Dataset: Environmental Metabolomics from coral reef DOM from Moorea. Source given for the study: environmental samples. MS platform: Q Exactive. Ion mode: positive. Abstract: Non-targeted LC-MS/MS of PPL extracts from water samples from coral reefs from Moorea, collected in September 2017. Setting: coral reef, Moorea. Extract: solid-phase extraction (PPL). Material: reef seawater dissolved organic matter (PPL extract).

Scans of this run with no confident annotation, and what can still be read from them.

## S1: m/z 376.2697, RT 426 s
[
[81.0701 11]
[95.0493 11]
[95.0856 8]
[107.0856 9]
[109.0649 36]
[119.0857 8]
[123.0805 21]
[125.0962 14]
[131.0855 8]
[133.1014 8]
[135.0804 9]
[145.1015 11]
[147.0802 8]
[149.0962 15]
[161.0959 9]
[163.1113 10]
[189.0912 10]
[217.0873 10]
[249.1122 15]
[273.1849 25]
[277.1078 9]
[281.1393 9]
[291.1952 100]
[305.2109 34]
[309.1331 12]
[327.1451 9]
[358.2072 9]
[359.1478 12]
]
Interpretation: Low-mass fragments fit 149.0962 C10H13O+, 145.1015 C11H13+, 135.0804 C9H11O+, 133.1014 C10H13+, 131.0855 C10H11+, 125.0962 C8H13O+, 123.0805 C8H11O+, 119.0857 C9H11+, 109.0649 C7H9O+, 107.0856 C8H11+, 95.0856 C7H11+, 95.0493 C6H7O+, 81.0701 C6H9+. No formula scored well. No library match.

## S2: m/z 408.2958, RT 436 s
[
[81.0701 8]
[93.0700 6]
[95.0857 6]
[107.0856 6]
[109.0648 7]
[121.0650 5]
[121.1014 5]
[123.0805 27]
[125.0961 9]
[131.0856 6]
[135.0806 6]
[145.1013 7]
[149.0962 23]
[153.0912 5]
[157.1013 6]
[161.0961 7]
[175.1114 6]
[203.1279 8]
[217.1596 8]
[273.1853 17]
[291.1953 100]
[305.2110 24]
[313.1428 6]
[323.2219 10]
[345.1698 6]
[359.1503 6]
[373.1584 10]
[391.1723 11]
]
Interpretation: Low-mass fragments fit 157.1013 C12H13+, 149.0962 C10H13O+, 145.1013 C11H13+, 135.0806 C9H11O+, 131.0856 C10H11+, 125.0961 C8H13O+, 123.0805 C8H11O+, 121.1014 C9H13+, 121.0650 C8H9O+, 109.0648 C7H9O+, 107.0856 C8H11+, 95.0857 C7H11+, 93.0700 C7H9+, 81.0701 C6H9+. No formula scored well. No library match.

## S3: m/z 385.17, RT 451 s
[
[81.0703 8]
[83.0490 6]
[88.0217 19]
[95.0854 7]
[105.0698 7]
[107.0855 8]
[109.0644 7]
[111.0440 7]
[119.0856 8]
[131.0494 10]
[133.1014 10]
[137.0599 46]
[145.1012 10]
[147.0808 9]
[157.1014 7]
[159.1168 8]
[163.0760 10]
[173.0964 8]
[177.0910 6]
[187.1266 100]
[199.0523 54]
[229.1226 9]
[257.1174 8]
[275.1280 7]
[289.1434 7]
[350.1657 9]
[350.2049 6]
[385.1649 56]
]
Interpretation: Low-mass fragments fit 159.1168 C12H15+, 157.1014 C12H13+, 145.1012 C11H13+, 137.0599 C8H9O2+, 133.1014 C10H13+, 119.0856 C9H11+, 111.0440 C6H7O2+, 107.0855 C8H11+, 105.0698 C8H9+, 95.0854 C7H11+, 83.0490 C5H7O+, 81.0703 C6H9+. No formula scored well. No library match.

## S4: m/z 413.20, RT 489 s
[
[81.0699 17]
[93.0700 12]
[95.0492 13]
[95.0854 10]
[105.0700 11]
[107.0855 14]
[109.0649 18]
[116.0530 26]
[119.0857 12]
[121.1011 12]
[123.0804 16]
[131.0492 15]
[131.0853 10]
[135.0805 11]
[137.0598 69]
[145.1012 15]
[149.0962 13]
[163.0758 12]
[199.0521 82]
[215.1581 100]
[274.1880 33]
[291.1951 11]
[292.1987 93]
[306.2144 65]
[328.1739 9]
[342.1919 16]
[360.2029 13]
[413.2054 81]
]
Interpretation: Low-mass fragments fit 149.0962 C10H13O+, 145.1012 C11H13+, 135.0805 C9H11O+, 131.0853 C10H11+, 123.0804 C8H11O+, 121.1011 C9H13+, 119.0857 C9H11+, 109.0649 C7H9O+, 107.0855 C8H11+, 105.0700 C8H9+, 95.0854 C7H11+, 95.0492 C6H7O+, 93.0700 C7H9+, 81.0699 C6H9+. No formula scored well. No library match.

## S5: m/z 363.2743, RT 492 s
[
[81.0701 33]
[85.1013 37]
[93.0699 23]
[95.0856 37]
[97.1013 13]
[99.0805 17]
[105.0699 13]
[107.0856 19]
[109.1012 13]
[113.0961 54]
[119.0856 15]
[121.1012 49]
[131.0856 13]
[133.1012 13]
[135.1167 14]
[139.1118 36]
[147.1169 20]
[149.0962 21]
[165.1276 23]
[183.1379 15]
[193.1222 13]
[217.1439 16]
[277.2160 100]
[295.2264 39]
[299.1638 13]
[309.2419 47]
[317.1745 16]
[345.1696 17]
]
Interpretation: Low-mass fragments fit 149.0962 C10H13O+, 147.1169 C11H15+, 139.1118 C9H15O+, 135.1167 C10H15+, 133.1012 C10H13+, 131.0856 C10H11+, 121.1012 C9H13+, 119.0856 C9H11+, 113.0961 C7H13O+, 109.1012 C8H13+, 107.0856 C8H11+, 105.0699 C8H9+, 99.0805 C6H11O+, 97.1013 C7H13+, 95.0856 C7H11+, 93.0699 C7H9+, 85.1013 C6H13+, 81.0701 C6H9+. No formula scored well. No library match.

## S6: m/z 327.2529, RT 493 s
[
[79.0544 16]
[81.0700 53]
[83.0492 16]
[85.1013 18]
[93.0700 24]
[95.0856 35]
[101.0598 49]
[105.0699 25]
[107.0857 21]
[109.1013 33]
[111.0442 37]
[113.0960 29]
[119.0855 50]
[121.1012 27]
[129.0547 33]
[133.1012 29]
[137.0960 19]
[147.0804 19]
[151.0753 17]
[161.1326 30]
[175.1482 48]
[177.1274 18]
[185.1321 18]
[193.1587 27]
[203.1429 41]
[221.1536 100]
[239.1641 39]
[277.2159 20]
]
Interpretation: Low-mass fragments fit 137.0960 C9H13O+, 129.0547 C6H9O3+, 121.1012 C9H13+, 119.0855 C9H11+, 113.0960 C7H13O+, 111.0442 C6H7O2+, 109.1013 C8H13+, 107.0857 C8H11+, 105.0699 C8H9+, 101.0598 C5H9O2+, 95.0856 C7H11+, 93.0700 C7H9+, 85.1013 C6H13+, 83.0492 C5H7O+, 81.0700 C6H9+, 79.0544 C6H7+. No formula scored well. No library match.

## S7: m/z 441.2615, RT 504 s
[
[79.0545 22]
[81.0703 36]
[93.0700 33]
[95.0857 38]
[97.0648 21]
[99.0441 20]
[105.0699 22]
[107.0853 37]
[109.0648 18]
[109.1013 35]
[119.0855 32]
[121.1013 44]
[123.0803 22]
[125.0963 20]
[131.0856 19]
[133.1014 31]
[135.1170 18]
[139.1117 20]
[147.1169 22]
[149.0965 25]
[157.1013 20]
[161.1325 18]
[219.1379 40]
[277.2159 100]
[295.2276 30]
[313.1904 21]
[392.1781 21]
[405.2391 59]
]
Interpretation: Low-mass fragments fit 161.1325 C12H17+, 157.1013 C12H13+, 149.0965 C10H13O+, 147.1169 C11H15+, 139.1117 C9H15O+, 135.1170 C10H15+, 133.1014 C10H13+, 131.0856 C10H11+, 125.0963 C8H13O+, 123.0803 C8H11O+, 121.1013 C9H13+, 119.0855 C9H11+, 109.1013 C8H13+, 109.0648 C7H9O+, 107.0853 C8H11+, 105.0699 C8H9+, 99.0441 C5H7O2+, 97.0648 C6H9O+, 95.0857 C7H11+, 93.0700 C7H9+, 81.0703 C6H9+, 79.0545 C6H7+. No formula scored well. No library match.

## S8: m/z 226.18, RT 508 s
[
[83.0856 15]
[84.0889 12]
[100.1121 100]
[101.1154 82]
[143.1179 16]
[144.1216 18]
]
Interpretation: Low-mass fragments fit 100.1121 C6H14N+, 83.0856 C6H11+. No formula scored well. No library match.
